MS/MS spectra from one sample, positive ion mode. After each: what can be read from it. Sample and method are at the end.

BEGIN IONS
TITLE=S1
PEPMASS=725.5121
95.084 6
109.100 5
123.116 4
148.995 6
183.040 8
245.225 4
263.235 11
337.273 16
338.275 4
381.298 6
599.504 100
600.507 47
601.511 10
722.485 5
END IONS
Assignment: Fragments: 337.273 C21H37O3+, 263.235 C18H31O+, 183.040 C5H12O5P+. Ion formula C41H74O8P+; adduct and structure open. Retention 11.0 min.

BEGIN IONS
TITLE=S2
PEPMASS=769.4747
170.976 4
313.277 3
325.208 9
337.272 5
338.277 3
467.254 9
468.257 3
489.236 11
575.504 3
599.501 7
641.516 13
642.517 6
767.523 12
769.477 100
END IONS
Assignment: Ion formula probably C43H71NaO8P+. This ion alone may not settle the call. Estimated probability 0.76. Retention 11.1 min.

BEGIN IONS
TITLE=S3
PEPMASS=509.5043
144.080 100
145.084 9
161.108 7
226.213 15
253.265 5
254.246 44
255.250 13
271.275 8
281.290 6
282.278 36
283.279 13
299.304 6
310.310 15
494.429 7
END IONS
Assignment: Ion formula C32H65N2O2+; adduct and structure open. A better scan would help confirm this. Retention 11.2 min.

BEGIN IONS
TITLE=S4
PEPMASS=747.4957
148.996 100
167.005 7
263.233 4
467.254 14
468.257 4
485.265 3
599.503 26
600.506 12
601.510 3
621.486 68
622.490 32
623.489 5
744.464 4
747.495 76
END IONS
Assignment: Main product ions: 599.503 C39H67O4+, 167.005 C2H9NaO5P+, 148.996 C2H7NaO4P+. Tentatively CCCCCC=CCC=CCCCCCCCC(=O)OCC(COP(=O)(O)OCC)OC(=O)CCCCCCCC=CCC=CCCCCC or a related isomer (C41H73O8P, [M+Na]+). Class: Glycerophospholipids. Estimated probability 0.52. Retention 11.6 min.
Possible structures for C41H73O8P [M+Na]+ (probability): CCCCCC=CCC=CCCCCCCCC(=O)OCC(COP(=O)(O)OCC)OC(=O)CCCCCCCC=CCC=CCCCCC 52%; CCCC=CCC=CCCCCCCCC(=O)OCC(COP(=O)(O)OCC)OC(=O)CCCCCCCCCC=CCC=CCCCCC 7%; CCCCC=CCC=CCCCCCCCC(=O)OCC(COP(=O)(O)OCC)OC(=O)CCCCCCCC=CCC=CCCCCCC 3%; other 38%

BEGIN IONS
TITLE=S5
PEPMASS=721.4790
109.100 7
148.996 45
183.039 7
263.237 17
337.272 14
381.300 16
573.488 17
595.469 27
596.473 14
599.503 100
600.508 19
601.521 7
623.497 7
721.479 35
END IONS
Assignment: Fragment formulas: 573.488 C37H65O4+, 148.996 C2H7NaO4P+. Ion formula probably C39H71NaO8P+. Estimated probability 0.88. Retention 11.0 min.

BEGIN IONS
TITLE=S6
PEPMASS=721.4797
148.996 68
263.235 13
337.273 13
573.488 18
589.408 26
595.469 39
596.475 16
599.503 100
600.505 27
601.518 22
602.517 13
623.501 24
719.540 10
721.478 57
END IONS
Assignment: Precursor loses H3PO4 to 623.501. Fragment formulas: 623.501 C39H68NaO4+, 148.996 C2H7NaO4P+. Ion formula probably C39H71NaO8P+. Estimated probability 0.88. Retention 11.6 min.

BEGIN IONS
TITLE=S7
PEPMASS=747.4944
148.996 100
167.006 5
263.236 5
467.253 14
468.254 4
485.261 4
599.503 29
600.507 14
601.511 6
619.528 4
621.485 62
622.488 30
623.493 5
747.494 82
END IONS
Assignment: Peaks explained: 599.503 C39H67O4+, 263.236 C18H31O+, 167.006 C2H9NaO5P+, 148.996 C2H7NaO4P+. Tentatively CCCCCC=CCC=CCCCCCCCC(=O)OCC(COP(=O)(O)OCC)OC(=O)CCCCCCCC=CCC=CCCCCC or a related isomer (C41H73O8P, [M+Na]+). Class: Glycerophospholipids. Estimated probability 0.52. Retention 11.0 min.
Possible structures for C41H73O8P [M+Na]+ (probability): CCCCCC=CCC=CCCCCCCCC(=O)OCC(COP(=O)(O)OCC)OC(=O)CCCCCCCC=CCC=CCCCCC 52%; CCCC=CCC=CCCCCCCCC(=O)OCC(COP(=O)(O)OCC)OC(=O)CCCCCCCCCC=CCC=CCCCCC 7%; CCCCC=CCC=CCCCCCCCC(=O)OCC(COP(=O)(O)OCC)OC(=O)CCCCCCCC=CCC=CCCCCCC 3%; other 38%

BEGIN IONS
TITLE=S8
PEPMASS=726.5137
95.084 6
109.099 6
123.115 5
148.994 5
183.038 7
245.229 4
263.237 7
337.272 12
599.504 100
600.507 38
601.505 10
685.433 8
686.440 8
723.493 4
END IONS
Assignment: Ion formula probably C41H74O8P+. The selected precursor is its M+1 isotope peak. Estimated probability 0.63. Retention 11.6 min.

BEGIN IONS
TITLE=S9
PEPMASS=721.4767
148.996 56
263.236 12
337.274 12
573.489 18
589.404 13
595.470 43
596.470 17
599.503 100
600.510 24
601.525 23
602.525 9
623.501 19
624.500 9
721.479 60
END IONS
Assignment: Precursor loses H3PO4 to 623.501. Ion formula probably C39H71NaO8P+. Estimated probability 0.88. Retention 11.5 min.

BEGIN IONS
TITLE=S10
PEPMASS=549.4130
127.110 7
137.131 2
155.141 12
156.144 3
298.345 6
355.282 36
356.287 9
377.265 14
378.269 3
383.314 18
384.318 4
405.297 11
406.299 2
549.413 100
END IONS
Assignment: Ion C31H58NaO6+, likely [M+Na]+ of C31H58O6; structure open. Class: Glycerolipids. A better scan would help confirm this. Estimated probability 0.92. Retention 11.2 min.

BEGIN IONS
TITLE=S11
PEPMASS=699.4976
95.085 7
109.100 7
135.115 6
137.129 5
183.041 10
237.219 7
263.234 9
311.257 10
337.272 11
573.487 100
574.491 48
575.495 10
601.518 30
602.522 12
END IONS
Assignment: Precursor loses H3PO4 to 601.518. Fragment formulas: 601.518 C39H69O4+, 573.487 C37H65O4+, 337.272 C21H37O3+. Ion C39H72O8P+, likely [M+H]+ of C39H71O8P; structure open. Class: Glycerophospholipids. Estimated probability 0.93. Retention 11.0 min.
Possible structures for C39H71O8P [M+H]+ (probability): CCCCCC=CCC=CCCCCCCCC(=O)OC(COC(=O)CCCCCCCC=CCCCCCC)COP(=O)(O)OCC 30%; CCC=CCC=CCC=CCCCCCCCCCC(=O)OC(COC(=O)CCCCCCCCCCCCC)COP(=O)(O)OCC 4%; CCCC=CCC=CCCCCCCCC(=O)OC(COC(=O)CCCCCCCC=CCCCCCCCC)COP(=O)(O)OCC 3%; other 63%

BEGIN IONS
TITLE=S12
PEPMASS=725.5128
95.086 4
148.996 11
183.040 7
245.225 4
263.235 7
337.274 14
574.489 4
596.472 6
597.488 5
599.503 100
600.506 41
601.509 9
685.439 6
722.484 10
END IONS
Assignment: Main product ions: 337.274 C21H37O3+, 263.235 C18H31O+, 183.040 C5H12O5P+. Ion C41H74O8P+, likely [M+H]+ of C41H73O8P; structure open. Estimated probability 0.97. Retention 11.5 min.
Possible structures for C41H73O8P [M+H]+ (probability): CCCCCC=CCC=CCCCCCCCC(=O)OCC(COP(=O)(O)OCC)OC(=O)CCCCCCCC=CCC=CCCCCC 30%; CCC=CCC=CCC=CCCCCCCCCCC(=O)OC(COC(=O)CCCCCCCC=CCCCCCC)COP(=O)(O)OCC 9%; other 61%

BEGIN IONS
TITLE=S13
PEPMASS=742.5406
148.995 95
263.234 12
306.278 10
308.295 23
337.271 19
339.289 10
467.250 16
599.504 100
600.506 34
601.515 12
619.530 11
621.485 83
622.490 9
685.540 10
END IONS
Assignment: Precursor loses C2H8NO4P to 601.515. Fragment formulas: 621.485 C34H70O7P+, 601.515 C39H69O4+, 337.271 C21H37O3+, 308.295 C20H38NO+, 306.278 C20H36NO+, 263.234 C18H31O+. Ion formula probably C41H77NO8P+. Retention 11.1 min.

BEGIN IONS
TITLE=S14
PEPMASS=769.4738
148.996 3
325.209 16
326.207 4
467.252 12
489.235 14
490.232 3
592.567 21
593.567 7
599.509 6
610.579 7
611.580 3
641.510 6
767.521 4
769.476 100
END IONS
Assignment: Ion formula probably C43H71NaO8P+. This ion alone may not settle the call. Estimated probability 0.86. Retention 11.2 min.

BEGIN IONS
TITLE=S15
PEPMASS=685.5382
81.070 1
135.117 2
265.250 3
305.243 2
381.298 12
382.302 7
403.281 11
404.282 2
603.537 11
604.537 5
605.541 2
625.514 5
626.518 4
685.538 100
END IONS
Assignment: Precursor loses C2H4O2 to 625.514. Main product ions: 381.298 C23H41O4+, 135.117 C10H15+, 81.070 C6H9+. Ion formula probably C41H74NaO6+. Retention 11.0 min.

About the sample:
Source given for the study: food metagenome
Instrument: maXis
Preparation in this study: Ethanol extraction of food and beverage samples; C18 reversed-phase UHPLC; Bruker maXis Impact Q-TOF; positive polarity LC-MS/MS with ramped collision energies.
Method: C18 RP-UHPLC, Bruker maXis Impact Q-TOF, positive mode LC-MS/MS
Material: food and beverage
Extract: ethanol
Project: Global Foodomics dataset 3500
